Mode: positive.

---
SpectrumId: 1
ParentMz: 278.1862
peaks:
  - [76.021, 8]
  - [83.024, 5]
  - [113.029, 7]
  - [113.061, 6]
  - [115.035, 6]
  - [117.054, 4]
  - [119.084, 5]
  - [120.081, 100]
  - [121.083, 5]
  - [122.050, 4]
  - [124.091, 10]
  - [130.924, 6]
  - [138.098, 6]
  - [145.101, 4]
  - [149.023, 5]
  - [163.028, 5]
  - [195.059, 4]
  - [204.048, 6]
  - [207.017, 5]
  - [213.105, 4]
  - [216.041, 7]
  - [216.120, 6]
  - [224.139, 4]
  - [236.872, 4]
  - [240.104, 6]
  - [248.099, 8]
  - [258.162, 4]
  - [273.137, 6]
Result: Best ion formula, uncertain: C15H24N3O2+. Estimated probability 0.59. Retention 3.0 min.
Fragment ions: 83.024 C3H3N2O+; 119.084 C9H11+; 120.081 C8H10N+

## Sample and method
Organism: Homo sapiens
Instrument: maXis 4G
Preparation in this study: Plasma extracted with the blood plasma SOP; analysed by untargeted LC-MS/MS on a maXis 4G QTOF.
Material: blood plasma
Clinical group: healthy
Dataset: Nobel twin study blood plasma
Tags: blood, serum, twins, NAFLD, Cirrhosis
